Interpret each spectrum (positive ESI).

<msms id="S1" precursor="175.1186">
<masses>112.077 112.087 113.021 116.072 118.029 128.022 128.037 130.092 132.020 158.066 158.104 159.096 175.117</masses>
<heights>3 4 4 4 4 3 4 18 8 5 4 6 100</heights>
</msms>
Main product ions: 116.072 C5H10NO2+, 112.087 C5H10N3+. Tentative composition C6H15N4O2+. tR 0.3 min.

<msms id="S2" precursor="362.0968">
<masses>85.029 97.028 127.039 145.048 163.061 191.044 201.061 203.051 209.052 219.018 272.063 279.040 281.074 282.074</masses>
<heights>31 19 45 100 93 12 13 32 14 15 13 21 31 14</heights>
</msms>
Low-mass fragments fit 85.029 C4H5O2+. Formula candidates: C16H16N3O7+ (97% of fragment height). tR 0.3 min.

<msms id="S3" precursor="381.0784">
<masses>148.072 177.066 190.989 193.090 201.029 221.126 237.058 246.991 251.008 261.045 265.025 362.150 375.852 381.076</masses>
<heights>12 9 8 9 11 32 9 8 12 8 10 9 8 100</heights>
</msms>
Tentative composition C12H22KO11+. This ion alone may not settle the call. tR 0.3 min.

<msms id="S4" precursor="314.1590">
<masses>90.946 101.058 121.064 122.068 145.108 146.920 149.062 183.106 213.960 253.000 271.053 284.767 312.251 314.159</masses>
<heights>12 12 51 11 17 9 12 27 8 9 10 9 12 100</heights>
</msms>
Ion formula C15H24NO6+; adduct and structure open. This scan alone may not settle the call. tR 0.4 min.

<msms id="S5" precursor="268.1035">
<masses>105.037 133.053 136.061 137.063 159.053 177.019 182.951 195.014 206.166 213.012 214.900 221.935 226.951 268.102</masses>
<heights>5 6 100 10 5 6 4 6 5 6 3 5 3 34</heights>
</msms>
Neutral losses: C5H8O4 to 136.061. Tentatively Adenosine, Nc1ncnc2c1ncn2C1OC(CO)C(O)C1O or a related isomer (C10H13N5O4, [M+H]+). This scan alone may not settle the call. tR 0.5 min.
Possible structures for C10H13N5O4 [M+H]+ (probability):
- Adenosine, Nc1ncnc2c1ncn2C1OC(CO)C(O)C1O: 0.30
- none of these: 0.70

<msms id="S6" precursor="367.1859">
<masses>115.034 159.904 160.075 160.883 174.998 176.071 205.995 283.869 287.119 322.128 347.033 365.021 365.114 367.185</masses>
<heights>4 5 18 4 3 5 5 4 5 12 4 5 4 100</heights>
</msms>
Neutral losses: C2H7N to 322.128. Ion formula C18H27N2O6+; adduct and structure open. This scan alone may not settle the call. tR 0.7 min.

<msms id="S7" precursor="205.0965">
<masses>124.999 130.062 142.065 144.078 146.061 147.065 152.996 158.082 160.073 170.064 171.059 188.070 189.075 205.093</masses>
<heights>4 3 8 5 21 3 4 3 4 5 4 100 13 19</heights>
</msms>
Neutral losses: NH3 to 188.070. [M+H]+ of C11H12N2O2, probably Tryptophan, NC(Cc1c[nH]c2ccccc12)C(=O)O. This scan alone may not settle the call. tR 1.3 min.
Possible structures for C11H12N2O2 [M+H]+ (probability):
- Tryptophan, NC(Cc1c[nH]c2ccccc12)C(=O)O: 0.72
- none of these: 0.28

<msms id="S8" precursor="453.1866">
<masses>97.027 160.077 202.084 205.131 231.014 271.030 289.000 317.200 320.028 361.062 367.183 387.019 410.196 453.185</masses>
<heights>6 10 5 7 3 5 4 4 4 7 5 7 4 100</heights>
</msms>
Neutral losses: C3H2O3 to 367.183. Ion formula C21H29N2O9+; adduct and structure open. This scan alone may not settle the call. tR 1.3 min.

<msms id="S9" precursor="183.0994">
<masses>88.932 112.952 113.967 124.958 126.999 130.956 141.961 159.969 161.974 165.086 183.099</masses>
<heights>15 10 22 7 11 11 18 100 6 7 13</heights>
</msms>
Likely inorganic or metal-containing ion. tR 1.3 min.

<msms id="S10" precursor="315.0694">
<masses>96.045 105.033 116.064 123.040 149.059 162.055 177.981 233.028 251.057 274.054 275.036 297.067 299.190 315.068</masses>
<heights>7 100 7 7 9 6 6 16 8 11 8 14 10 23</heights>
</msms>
Tentative composition C13H15O9+. This ion alone may not settle the call. tR 1.4 min.

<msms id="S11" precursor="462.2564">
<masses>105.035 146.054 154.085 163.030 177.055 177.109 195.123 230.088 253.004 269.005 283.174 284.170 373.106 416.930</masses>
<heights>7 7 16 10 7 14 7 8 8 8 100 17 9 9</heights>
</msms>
Likely formula C18H36O12 ([M+NH4]+, ion C18H40NO12+). Class: Organooxygen compounds. This scan alone may not settle the call. tR 1.4 min.
Possible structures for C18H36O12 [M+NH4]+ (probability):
- OCCOCCOCCOCCOCCOCCOC1OC(CO)C(O)C(O)C1O (in silico): 0.18
- none of these: 0.82

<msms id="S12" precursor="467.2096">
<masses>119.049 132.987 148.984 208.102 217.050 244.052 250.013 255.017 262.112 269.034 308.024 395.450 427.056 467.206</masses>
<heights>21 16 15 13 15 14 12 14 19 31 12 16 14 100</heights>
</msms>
Ion formula C18H36NaO12+; adduct and structure open. This ion alone may not settle the call. tR 1.5 min.

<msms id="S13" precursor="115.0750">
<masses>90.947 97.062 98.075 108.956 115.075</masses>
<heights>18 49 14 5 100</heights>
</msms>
Ion formula C6H11O2+; adduct and structure open. This scan alone may not settle the call. tR 1.5 min.

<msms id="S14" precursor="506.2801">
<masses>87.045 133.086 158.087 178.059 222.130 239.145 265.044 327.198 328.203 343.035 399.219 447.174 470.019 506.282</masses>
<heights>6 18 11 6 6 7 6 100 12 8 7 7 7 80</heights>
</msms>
Likely formula C20H40O13 ([M+NH4]+, ion C20H44NO13+). Class: Organooxygen compounds. This scan alone may not settle the call. tR 1.6 min.
Possible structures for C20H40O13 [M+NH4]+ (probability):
- OCCOCCOCCOCCOCCOCCOCCOC1OC(CO)C(O)C(O)C1O (in silico): 0.16
- none of these: 0.84

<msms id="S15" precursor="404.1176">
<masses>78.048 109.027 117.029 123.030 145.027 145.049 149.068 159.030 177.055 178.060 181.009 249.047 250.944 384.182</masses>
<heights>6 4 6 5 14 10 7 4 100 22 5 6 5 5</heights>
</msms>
Peaks explained: 177.055 C10H9O3+, 145.049 C6H9O4+, 145.027 C9H5O2+. [M+NH4]+ of C16H18O11, probably O-Feruloylgalactaric acid, COc1cc(C=CC(=O)OC(C(=O)O)C(O)C(O)C(O)C(=O)O)ccc1O. tR 1.6 min.
Possible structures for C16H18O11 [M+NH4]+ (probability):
- O-Feruloylgalactaric acid, COc1cc(C=CC(=O)OC(C(=O)O)C(O)C(O)C(O)C(=O)O)ccc1O: 0.77
- none of these: 0.23

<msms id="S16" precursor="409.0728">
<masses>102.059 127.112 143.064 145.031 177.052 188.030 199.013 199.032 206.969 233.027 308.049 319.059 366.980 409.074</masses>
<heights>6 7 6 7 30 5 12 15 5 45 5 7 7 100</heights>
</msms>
[M+Na]+ of C16H18O11, probably O-Feruloylgalactaric acid, COc1cc(C=CC(=O)OC(C(=O)O)C(O)C(O)C(O)C(=O)O)ccc1O. Class: Organooxygen compounds. This scan alone may not settle the call. tR 1.6 min.
Possible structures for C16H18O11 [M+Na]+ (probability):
- O-Feruloylgalactaric acid, COc1cc(C=CC(=O)OC(C(=O)O)C(O)C(O)C(O)C(=O)O)ccc1O: 0.80
- none of these: 0.20

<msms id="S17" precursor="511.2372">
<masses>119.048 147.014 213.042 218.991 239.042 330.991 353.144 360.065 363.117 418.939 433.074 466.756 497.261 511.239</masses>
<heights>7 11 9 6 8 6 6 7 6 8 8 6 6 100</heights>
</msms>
Ion formula C20H40NaO13+; adduct and structure open. This ion alone may not settle the call. tR 1.6 min.

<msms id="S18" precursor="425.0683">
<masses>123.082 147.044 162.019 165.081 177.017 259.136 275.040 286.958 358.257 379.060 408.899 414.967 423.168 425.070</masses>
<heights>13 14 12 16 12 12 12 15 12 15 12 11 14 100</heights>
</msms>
Neutral losses: CH2O2 to 379.060. Ion formula C16H18NaO12+; adduct and structure open. This ion alone may not settle the call. tR 1.6 min.

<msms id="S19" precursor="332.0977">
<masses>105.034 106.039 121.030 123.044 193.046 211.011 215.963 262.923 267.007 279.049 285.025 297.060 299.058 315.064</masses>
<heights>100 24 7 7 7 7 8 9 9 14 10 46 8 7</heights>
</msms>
Neutral losses: H2O + NH3 to 297.060. Likely formula C13H14O9 ([M+NH4]+, ion C13H18NO9+). This scan alone may not settle the call. tR 1.6 min.
Possible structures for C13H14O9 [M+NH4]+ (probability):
- 2-benzoyloxy-3,4,5-trihydroxyhexanedioic acid, O=C(OC(C(=O)O)C(O)C(O)C(O)C(=O)O)c1ccccc1: 0.45
- O=C(OC(C(O)C(=O)O)C(O)C(O)C(=O)O)c1ccccc1 (in silico): 0.04
- none of these: 0.51

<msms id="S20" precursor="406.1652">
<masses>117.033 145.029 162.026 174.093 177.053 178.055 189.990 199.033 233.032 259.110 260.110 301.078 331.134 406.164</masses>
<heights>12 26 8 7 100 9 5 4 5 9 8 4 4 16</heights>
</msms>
Tentative composition C24H24NO5+. This scan alone may not settle the call. tR 1.7 min.

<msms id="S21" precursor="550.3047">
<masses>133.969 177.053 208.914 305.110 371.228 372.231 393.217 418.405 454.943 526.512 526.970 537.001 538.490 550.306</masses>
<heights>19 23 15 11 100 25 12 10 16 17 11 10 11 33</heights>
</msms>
Likely formula C22H44O14 ([M+NH4]+, ion C22H48NO14+). Class: Organooxygen compounds. This scan alone may not settle the call. tR 1.7 min.
Possible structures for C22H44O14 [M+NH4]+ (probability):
- OCCOCCOCCOCCOCCOCCOCCOCCOC1OC(CO)C(O)C(O)C1O (in silico): 0.16
- none of these: 0.84

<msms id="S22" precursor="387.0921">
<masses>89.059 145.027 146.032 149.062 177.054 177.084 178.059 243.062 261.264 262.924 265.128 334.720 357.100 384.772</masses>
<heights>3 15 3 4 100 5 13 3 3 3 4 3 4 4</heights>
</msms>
Likely formula C16H18O11 ([M+H]+, ion C16H19O11+). This scan alone may not settle the call. tR 1.7 min.
Possible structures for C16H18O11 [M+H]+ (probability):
- O-Feruloylgalactaric acid, COc1cc(C=CC(=O)OC(C(=O)O)C(O)C(O)C(O)C(=O)O)ccc1O: 0.26
- none of these: 0.74

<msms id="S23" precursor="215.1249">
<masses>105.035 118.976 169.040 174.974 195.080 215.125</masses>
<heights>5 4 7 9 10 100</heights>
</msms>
Tentative composition C9H20NaO4+. This ion alone may not settle the call. tR 1.7 min.

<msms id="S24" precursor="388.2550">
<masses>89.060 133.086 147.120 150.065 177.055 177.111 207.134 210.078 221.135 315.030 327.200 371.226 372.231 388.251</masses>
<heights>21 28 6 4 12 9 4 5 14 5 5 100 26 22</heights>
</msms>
Neutral losses: NH3 to 371.226. Fragment formulas: 371.226 C16H35O9+, 133.086 C6H13O3+. Tentatively Octaethylene glycol, OCCOCCOCCOCCOCCOCCOCCOCCO or a related isomer (C16H34O9, [M+NH4]+). Class: Organooxygen compounds. tR 1.8 min.
Possible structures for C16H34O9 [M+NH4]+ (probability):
- Octaethylene glycol, OCCOCCOCCOCCOCCOCCOCCOCCO: 0.43
- none of these: 0.57

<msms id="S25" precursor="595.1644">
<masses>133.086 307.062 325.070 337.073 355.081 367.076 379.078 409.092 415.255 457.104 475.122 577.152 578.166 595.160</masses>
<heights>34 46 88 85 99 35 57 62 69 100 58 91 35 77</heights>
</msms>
Neutral losses: H2O to 577.152. Assigned ions: 577.152 C27H29O14+, 355.081 C19H15O7+, 325.070 C18H13O6+. Ion formula C27H31O15+; adduct and structure open. tR 1.8 min.

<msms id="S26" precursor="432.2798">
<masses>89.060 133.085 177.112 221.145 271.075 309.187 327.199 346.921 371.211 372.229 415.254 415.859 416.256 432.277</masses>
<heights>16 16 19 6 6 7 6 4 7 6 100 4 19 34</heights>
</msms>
Neutral losses: NH3 to 415.254. Fragments: 415.254 C18H39O10+, 327.199 C14H31O8+, 133.085 C6H13O3+, 89.060 C4H9O2+. [M+NH4]+ of C18H38O10, probably Nonaethylene glycol, OCCOCCOCCOCCOCCOCCOCCOCCOCCO. Class: Organooxygen compounds. tR 2.0 min.
Possible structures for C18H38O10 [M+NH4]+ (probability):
- Nonaethylene glycol, OCCOCCOCCOCCOCCOCCOCCOCCOCCO: 0.82
- none of these: 0.18

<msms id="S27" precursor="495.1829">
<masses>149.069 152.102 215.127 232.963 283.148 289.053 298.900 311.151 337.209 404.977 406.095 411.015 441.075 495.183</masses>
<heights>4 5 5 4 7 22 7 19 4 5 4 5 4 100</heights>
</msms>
Tentative composition C24H31O11+. This scan alone may not settle the call. tR 2.2 min.

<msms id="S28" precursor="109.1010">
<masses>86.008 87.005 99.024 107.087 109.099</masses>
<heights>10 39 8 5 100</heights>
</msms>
Tentative composition C8H13+. This scan alone may not settle the call. tR 2.2 min.

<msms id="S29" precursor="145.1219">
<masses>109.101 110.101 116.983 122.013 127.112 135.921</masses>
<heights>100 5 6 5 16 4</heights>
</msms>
Neutral losses: H2O to 127.112, 2 H2O to 109.101. Fragments: 127.112 C8H15O+, 109.101 C8H13+. Likely formula C8H16O2 ([M+H]+, ion C8H17O2+). tR 2.2 min.
Possible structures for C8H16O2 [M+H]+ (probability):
- Tetrahydro-2,5-dimethyl-2H-pyranmethanol, CC1CCC(C)(CO)OC1: 0.13
- none of these: 0.87

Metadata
Source: Citrus sinensis
Acquired on: maXis 4G
Study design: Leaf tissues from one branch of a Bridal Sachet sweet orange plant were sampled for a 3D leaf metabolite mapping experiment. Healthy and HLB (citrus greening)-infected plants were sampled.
Material: leaf
Extract: ethanol (100%)
Project: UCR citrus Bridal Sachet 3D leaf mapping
